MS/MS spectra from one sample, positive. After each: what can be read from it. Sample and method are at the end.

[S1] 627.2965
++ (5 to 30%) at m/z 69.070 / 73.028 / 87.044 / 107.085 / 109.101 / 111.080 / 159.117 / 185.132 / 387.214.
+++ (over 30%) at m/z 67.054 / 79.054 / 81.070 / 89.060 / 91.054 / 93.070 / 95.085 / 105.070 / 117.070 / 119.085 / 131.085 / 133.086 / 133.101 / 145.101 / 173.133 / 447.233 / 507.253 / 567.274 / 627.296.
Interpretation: Formula candidates: C26H47N2O15+ 0.29. Neutral losses: C2H4O2 to 567.274, C6H12O6 to 447.233. By mass alone: 173.133 C13H17+, 159.117 C12H15+, 145.101 C11H13+, 131.085 C10H11+, 119.085 C9H11+, 117.070 C9H9+, 111.080 C7H11O+, 109.101 C8H13+, 107.085 C8H11+, 105.070 C8H9+, 95.085 C7H11+, 93.070 C7H9+, 91.054 C7H7+, 89.060 C4H9O2+, 87.044 C4H7O2+, 81.070 C6H9+, 79.054 C6H7+, 73.028 C3H5O2+, 69.070 C5H9+, 67.054 C5H7+. Commonly read as 91.054 (benzyl or tropylium), 89.060 (polyethylene glycol unit), though other structures fit. RT 5.4 min.

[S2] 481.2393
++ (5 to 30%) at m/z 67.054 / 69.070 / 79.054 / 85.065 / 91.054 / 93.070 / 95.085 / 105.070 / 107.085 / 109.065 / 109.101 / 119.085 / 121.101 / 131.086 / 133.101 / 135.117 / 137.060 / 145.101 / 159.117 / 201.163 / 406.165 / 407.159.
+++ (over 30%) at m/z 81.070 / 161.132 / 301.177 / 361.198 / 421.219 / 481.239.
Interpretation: Tentative composition C23H38NaO9+. RT 5.4 min.
Peak assignments: 481.239 C23H38NaO9+ precursor | 421.219 C21H34NaO7+ loss of C2H4O2 | 361.198 C19H30NaO5+ | 301.177 C17H26NaO3+ | 201.163 C15H21+ | 161.132 C12H17+ | 159.117 C12H15+ | 145.101 C11H13+ | 137.060 C8H9O2+ | 135.117 C10H15+ | 131.086 C10H11+ | 121.101 C9H13+ | 119.085 C9H11+ | 109.101 C8H13+ | 109.065 C7H9O+ | 107.085 C8H11+ | 105.070 C8H9+ | 95.085 C7H11+ | 93.070 C7H9+ | 91.054 C7H7+ | 85.065 C5H9O+ | 81.070 C6H9+ | 79.054 C6H7+ | 69.070 C5H9+ | 67.054 C5H7+

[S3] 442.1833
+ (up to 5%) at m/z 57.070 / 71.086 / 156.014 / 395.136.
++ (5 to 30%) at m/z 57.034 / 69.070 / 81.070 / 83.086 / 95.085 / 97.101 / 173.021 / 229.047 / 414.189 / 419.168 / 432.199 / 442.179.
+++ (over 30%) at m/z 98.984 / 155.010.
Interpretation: Tentative composition C17H33NO10P+. RT 5.4 min.
Peak assignments: 442.179 C17H33NO10P+ precursor | 414.189 C16H33NO9P+ loss of CO | 229.047 C6H14O7P+ | 173.021 C3H10O6P+ | 155.010 C3H8O5P+ | 98.984 H4O4P+ | 97.101 C7H13+ | 95.085 C7H11+ | 83.086 C6H11+ | 81.070 C6H9+ | 71.086 C5H11+ | 69.070 C5H9+ | 57.070 C4H9+ | 57.034 C3H5O+

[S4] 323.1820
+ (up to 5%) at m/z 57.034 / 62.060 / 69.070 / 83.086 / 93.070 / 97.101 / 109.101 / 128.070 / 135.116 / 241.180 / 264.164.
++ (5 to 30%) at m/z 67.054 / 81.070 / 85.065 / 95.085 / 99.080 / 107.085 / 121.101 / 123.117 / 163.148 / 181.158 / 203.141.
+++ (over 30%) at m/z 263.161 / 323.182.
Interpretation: Ion C16H28NaO5+, likely [M+Na]+ of C16H28O5; structure open. RT 5.4 min.
Peak assignments: 323.182 C16H28NaO5+ precursor | 263.161 C14H24NaO3+ loss of C2H4O2 | 241.180 C14H25O3+ loss of C2H3NaO2 | 203.141 C12H20NaO+ | 181.158 C12H21O+ | 163.148 C12H19+ | 135.116 C10H15+ | 123.117 C9H15+ | 121.101 C9H13+ | 109.101 C8H13+ | 107.085 C8H11+ | 99.080 C6H11O+ | 97.101 C7H13+ | 95.085 C7H11+ | 93.070 C7H9+ | 85.065 C5H9O+ | 83.086 C6H11+ | 81.070 C6H9+ | 69.070 C5H9+ | 67.054 C5H7+ | 57.034 C3H5O+

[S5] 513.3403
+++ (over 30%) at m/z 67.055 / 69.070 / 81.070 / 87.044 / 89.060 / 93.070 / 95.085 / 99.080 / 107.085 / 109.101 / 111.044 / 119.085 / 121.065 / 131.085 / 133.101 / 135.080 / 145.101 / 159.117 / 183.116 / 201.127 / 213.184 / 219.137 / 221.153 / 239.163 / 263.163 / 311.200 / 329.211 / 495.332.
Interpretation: Tentative composition C28H49O8+. A better scan would help confirm this. RT 5.4 min.
Peak assignments: 495.332 C28H47O7+ loss of H2O | 263.163 C16H23O3+ | 239.163 C14H23O3+ | 221.153 C14H21O2+ | 219.137 C14H19O2+ | 213.184 C13H25O2+ | 201.127 C14H17O+ | 183.116 C14H15+ | 159.117 C12H15+ | 145.101 C11H13+ | 135.080 C9H11O+ | 131.085 C10H11+ | 121.065 C8H9O+ | 119.085 C9H11+ | 111.044 C6H7O2+ | 109.101 C8H13+ | 107.085 C8H11+ | 99.080 C6H11O+ | 95.085 C7H11+ | 93.070 C7H9+ | 87.044 C4H7O2+ | 81.070 C6H9+ | 69.070 C5H9+ | 67.055 C5H7+

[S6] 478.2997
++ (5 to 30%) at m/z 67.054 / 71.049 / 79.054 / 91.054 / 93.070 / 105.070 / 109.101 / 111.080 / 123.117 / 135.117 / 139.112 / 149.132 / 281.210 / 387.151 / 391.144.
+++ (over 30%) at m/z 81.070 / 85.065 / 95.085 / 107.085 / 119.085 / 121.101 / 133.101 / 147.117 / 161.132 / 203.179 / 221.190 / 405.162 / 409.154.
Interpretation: Formula candidates: C23H44NO9+ 0.44. By mass alone: 161.132 C12H17+, 149.132 C11H17+, 147.117 C11H15+, 139.112 C9H15O+, 135.117 C10H15+, 123.117 C9H15+, 121.101 C9H13+, 119.085 C9H11+, 111.080 C7H11O+, 109.101 C8H13+, 107.085 C8H11+, 105.070 C8H9+, 95.085 C7H11+, 93.070 C7H9+, 91.054 C7H7+, 85.065 C5H9O+, 81.070 C6H9+, 79.054 C6H7+, 71.049 C4H7O+, 67.054 C5H7+. Commonly read as 91.054 (benzyl or tropylium), though other structures fit. RT 5.4 min.

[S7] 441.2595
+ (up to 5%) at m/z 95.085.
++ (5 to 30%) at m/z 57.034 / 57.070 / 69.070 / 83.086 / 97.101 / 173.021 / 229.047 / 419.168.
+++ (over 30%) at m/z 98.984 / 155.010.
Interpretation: A weak lead: LPG O-14:1, C20H41O8P, [M+H]+. RT 5.4 min.
Peak assignments: 229.047 C6H14O7P+ | 173.021 C3H10O6P+ | 155.010 C3H8O5P+ | 98.984 H4O4P+ | 97.101 C7H13+ | 95.085 C7H11+ | 83.086 C6H11+ | 69.070 C5H9+ | 57.070 C4H9+ | 57.034 C3H5O+

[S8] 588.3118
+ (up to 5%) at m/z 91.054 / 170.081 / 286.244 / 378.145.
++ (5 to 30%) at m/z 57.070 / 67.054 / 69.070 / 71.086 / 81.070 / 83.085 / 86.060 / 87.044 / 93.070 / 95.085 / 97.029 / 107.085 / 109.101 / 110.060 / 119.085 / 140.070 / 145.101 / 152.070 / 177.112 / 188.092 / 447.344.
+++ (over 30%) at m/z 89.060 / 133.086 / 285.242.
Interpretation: Formula candidates: C27H46N3O11+ 0.32. By mass alone: 152.070 C8H10NO2+, 145.101 C11H13+, 119.085 C9H11+, 110.060 C6H8NO+, 109.101 C8H13+, 107.085 C8H11+, 97.029 C5H5O2+, 95.085 C7H11+, 93.070 C7H9+, 89.060 C4H9O2+, 87.044 C4H7O2+, 86.060 C4H8NO+, 83.085 C6H11+, 81.070 C6H9+, 71.086 C5H11+, 69.070 C5H9+, 67.054 C5H7+, 57.070 C4H9+. Commonly read as 89.060 (polyethylene glycol unit), though other structures fit. RT 5.4 min.

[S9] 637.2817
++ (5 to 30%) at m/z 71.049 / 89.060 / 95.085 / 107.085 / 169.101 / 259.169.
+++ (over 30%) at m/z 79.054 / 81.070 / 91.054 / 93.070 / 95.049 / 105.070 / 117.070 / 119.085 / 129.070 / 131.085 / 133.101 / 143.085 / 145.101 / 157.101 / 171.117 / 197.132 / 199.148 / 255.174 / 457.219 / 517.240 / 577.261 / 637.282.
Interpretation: Tentative composition C30H46NaO13+. RT 5.4 min.
Peak assignments: 637.282 C30H46NaO13+ precursor | 577.261 C28H42NaO11+ loss of C2H4O2 | 457.219 C24H34NaO7+ | 259.169 C17H23O2+ | 255.174 C18H23O+ | 199.148 C15H19+ | 197.132 C15H17+ | 171.117 C13H15+ | 169.101 C13H13+ | 157.101 C12H13+ | 145.101 C11H13+ | 143.085 C11H11+ | 131.085 C10H11+ | 129.070 C10H9+ | 119.085 C9H11+ | 117.070 C9H9+ | 107.085 C8H11+ | 105.070 C8H9+ | 95.085 C7H11+ | 95.049 C6H7O+ | 93.070 C7H9+ | 91.054 C7H7+ | 89.060 C4H9O2+ | 81.070 C6H9+ | 79.054 C6H7+ | 71.049 C4H7O+

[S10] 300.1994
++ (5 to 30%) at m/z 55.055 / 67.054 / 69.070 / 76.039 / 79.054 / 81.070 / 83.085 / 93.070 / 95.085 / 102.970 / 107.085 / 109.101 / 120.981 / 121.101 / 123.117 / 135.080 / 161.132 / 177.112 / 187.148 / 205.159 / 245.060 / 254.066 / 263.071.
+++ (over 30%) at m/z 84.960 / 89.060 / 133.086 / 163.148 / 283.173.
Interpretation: [M+NH4]+ of C12H26O7; best candidate, uncertain: Hexaethylene glycol, OCCOCCOCCOCCOCCOCCO. A better scan would help confirm this. RT 5.5 min.
Peak assignments: 135.080 C9H11O+ | 123.117 C9H15+ | 121.101 C9H13+ | 109.101 C8H13+ | 107.085 C8H11+ | 95.085 C7H11+ | 93.070 C7H9+ | 89.060 C4H9O2+ | 83.085 C6H11+ | 81.070 C6H9+ | 79.054 C6H7+ | 69.070 C5H9+ | 67.054 C5H7+ | 55.055 C4H7+
Chance of each structure for C12H26O7 [M+NH4]+: Hexaethylene glycol, OCCOCCOCCOCCOCCOCCO, p=69% | not listed, p=31%

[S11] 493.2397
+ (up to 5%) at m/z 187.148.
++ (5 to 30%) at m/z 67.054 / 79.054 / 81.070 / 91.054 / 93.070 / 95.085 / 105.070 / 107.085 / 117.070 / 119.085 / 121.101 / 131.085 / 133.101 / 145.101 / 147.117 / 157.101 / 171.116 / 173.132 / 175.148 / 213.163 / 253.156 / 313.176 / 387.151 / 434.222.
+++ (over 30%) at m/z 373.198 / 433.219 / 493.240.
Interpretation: Ion C24H38NaO9+, likely [M+Na]+ of C24H38O9; structure open. RT 5.5 min.
Peak assignments: 493.240 C24H38NaO9+ precursor | 433.219 C22H34NaO7+ loss of C2H4O2 | 373.198 C20H30NaO5+ | 313.176 C18H26NaO3+ | 253.156 C16H22NaO+ | 213.163 C16H21+ | 187.148 C14H19+ | 175.148 C13H19+ | 173.132 C13H17+ | 171.116 C13H15+ | 157.101 C12H13+ | 147.117 C11H15+ | 145.101 C11H13+ | 131.085 C10H11+ | 121.101 C9H13+ | 119.085 C9H11+ | 117.070 C9H9+ | 107.085 C8H11+ | 105.070 C8H9+ | 95.085 C7H11+ | 93.070 C7H9+ | 91.054 C7H7+ | 81.070 C6H9+ | 79.054 C6H7+ | 67.054 C5H7+

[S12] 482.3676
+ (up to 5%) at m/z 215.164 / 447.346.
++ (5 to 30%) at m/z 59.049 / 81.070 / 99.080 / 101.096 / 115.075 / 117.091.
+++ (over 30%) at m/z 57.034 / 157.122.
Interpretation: Ion C24H52NO8+, likely [M+NH4]+ of C24H48O8; structure open. RT 5.5 min.
Peak assignments: 215.164 C12H23O3+ | 157.122 C9H17O2+ | 117.091 C6H13O2+ | 115.075 C6H11O2+ | 101.096 C6H13O+ | 99.080 C6H11O+ | 81.070 C6H9+ | 59.049 C3H7O+ | 57.034 C3H5O+
Chance of each structure for C24H48O8 [M+NH4]+: C=CCOCC(C)OCC(C)OCC(C)OCC(C)OCC(C)OCC(C)OCC(C)O (in silico), p=10% | 1,5,9,13,17,21,25,29-octaoxacyclodotriacontane, C1COCCCOCCCOCCCOCCCOCCCOCCCOCCCOC1, p=8% | not listed, p=82%

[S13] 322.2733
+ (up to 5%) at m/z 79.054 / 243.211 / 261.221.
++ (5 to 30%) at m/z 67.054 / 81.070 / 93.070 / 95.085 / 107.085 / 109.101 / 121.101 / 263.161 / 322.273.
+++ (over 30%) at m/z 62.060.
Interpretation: A weak lead: NAE 18:3, C20H35NO2, [M+H]+. RT 5.5 min.
Peak assignments: 322.273 C20H36NO2+ precursor | 261.221 C18H29O+ loss of C2H7NO | 243.211 C18H27+ loss of C2H9NO2 | 121.101 C9H13+ | 109.101 C8H13+ | 107.085 C8H11+ | 95.085 C7H11+ | 93.070 C7H9+ | 81.070 C6H9+ | 79.054 C6H7+ | 67.054 C5H7+ | 62.060 C2H8NO+

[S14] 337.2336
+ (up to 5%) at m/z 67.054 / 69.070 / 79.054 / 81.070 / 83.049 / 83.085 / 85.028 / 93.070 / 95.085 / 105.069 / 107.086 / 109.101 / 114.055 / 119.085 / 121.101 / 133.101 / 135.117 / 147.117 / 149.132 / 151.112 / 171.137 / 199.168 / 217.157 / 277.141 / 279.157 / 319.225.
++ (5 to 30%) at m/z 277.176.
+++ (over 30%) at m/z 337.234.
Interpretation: Ion C18H34NaO4+, likely [M+Na]+ of C18H34O4; structure open. RT 5.5 min.
Peak assignments: 337.234 C18H34NaO4+ precursor | 319.225 C18H32NaO3+ loss of H2O | 279.157 C14H24NaO4+ loss of C4H10 | 277.176 C15H26NaO3+ loss of C3H8O | 217.157 C13H22NaO+ | 199.168 C12H23O2+ | 171.137 C10H19O2+ | 151.112 C10H15O+ | 149.132 C11H17+ | 147.117 C11H15+ | 135.117 C10H15+ | 121.101 C9H13+ | 119.085 C9H11+ | 109.101 C8H13+ | 107.086 C8H11+ | 105.069 C8H9+ | 95.085 C7H11+ | 93.070 C7H9+ | 85.028 C4H5O2+ | 83.085 C6H11+ | 83.049 C5H7O+ | 81.070 C6H9+ | 79.054 C6H7+ | 69.070 C5H9+ | 67.054 C5H7+

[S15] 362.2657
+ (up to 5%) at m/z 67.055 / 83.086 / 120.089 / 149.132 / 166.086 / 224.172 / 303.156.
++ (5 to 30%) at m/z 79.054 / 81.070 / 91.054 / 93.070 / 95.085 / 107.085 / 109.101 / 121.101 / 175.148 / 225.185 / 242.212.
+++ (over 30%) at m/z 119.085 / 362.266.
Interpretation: By mass alone: 121.101 C9H13+, 119.085 C9H11+, 109.101 C8H13+, 107.085 C8H11+, 95.085 C7H11+, 93.070 C7H9+, 91.054 C7H7+, 81.070 C6H9+, 79.054 C6H7+. RT 5.5 min.

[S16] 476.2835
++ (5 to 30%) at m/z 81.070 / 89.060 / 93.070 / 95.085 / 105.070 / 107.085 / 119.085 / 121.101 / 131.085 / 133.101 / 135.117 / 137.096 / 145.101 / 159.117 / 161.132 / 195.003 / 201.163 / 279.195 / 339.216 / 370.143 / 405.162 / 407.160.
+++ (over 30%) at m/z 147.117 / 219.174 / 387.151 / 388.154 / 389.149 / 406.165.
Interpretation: Ion C23H42NO9+, likely [M+NH4]+ of C23H38O9; structure open. RT 5.5 min.
Peak assignments: 339.216 C19H31O5+ | 279.195 C17H27O3+ | 219.174 C15H23O+ | 201.163 C15H21+ | 161.132 C12H17+ | 159.117 C12H15+ | 147.117 C11H15+ | 145.101 C11H13+ | 137.096 C9H13O+ | 135.117 C10H15+ | 131.085 C10H11+ | 121.101 C9H13+ | 119.085 C9H11+ | 107.085 C8H11+ | 105.070 C8H9+ | 95.085 C7H11+ | 93.070 C7H9+ | 89.060 C4H9O2+ | 81.070 C6H9+

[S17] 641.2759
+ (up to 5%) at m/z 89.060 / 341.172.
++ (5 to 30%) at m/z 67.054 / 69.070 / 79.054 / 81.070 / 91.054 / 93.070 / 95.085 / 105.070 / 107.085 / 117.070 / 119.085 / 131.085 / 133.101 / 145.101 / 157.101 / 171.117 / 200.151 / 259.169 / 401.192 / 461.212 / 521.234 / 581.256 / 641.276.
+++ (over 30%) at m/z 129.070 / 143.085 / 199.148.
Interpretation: Formula candidates: C26H45N2O16+ 0.36; C31H45O14+ 0.15. Neutral losses: C2H4O2 to 581.256. By mass alone: 171.117 C13H15+, 157.101 C12H13+, 145.101 C11H13+, 143.085 C11H11+, 131.085 C10H11+, 129.070 C10H9+, 119.085 C9H11+, 117.070 C9H9+, 107.085 C8H11+, 105.070 C8H9+, 95.085 C7H11+, 93.070 C7H9+, 91.054 C7H7+, 81.070 C6H9+, 79.054 C6H7+, 69.070 C5H9+, 67.054 C5H7+. Commonly read as 91.054 (benzyl or tropylium), though other structures fit. RT 5.5 min.

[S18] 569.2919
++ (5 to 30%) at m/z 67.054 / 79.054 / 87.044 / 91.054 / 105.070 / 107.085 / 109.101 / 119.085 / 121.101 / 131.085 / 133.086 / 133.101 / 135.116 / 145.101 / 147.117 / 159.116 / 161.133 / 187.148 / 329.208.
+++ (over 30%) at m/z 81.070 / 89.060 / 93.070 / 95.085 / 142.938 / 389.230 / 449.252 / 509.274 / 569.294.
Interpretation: Neutral losses: C6H12O6 to 389.230. By mass alone: 161.133 C12H17+, 159.116 C12H15+, 147.117 C11H15+, 145.101 C11H13+, 135.116 C10H15+, 131.085 C10H11+, 121.101 C9H13+, 119.085 C9H11+, 109.101 C8H13+, 107.085 C8H11+, 105.070 C8H9+, 95.085 C7H11+, 93.070 C7H9+, 91.054 C7H7+, 89.060 C4H9O2+, 87.044 C4H7O2+, 81.070 C6H9+, 79.054 C6H7+, 67.054 C5H7+. Commonly read as 91.054 (benzyl or tropylium), 89.060 (polyethylene glycol unit), though other structures fit. RT 5.5 min.

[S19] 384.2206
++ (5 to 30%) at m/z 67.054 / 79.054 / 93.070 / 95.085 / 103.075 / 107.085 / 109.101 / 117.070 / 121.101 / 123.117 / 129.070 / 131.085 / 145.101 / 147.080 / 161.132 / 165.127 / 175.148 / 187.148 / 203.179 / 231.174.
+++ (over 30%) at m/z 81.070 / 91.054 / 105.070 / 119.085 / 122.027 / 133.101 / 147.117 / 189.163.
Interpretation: Ion C20H34NO4S+, likely [M+H]+ of C20H33NO4S; structure open. RT 5.5 min.
Peak assignments: 231.174 C16H23O+ | 203.179 C15H23+ | 189.163 C14H21+ | 187.148 C14H19+ | 175.148 C13H19+ | 165.127 C11H17O+ | 161.132 C12H17+ | 147.117 C11H15+ | 147.080 C10H11O+ | 145.101 C11H13+ | 131.085 C10H11+ | 129.070 C10H9+ | 123.117 C9H15+ | 122.027 C3H8NO2S+ | 121.101 C9H13+ | 119.085 C9H11+ | 117.070 C9H9+ | 109.101 C8H13+ | 107.085 C8H11+ | 105.070 C8H9+ | 103.075 C5H11O2+ | 95.085 C7H11+ | 93.070 C7H9+ | 91.054 C7H7+ | 81.070 C6H9+ | 79.054 C6H7+ | 67.054 C5H7+

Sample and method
Source: Homo sapiens
Mass spectrometer: Q Exactive
Study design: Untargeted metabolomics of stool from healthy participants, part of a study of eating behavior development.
Material: stool
Clinical group: healthy
Extract: ethanol-water (9:1)
Method: C18 RP-UHPLC, Q Exactive, positive mode
Project: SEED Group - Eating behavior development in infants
Keywords: Metabolomics
Repository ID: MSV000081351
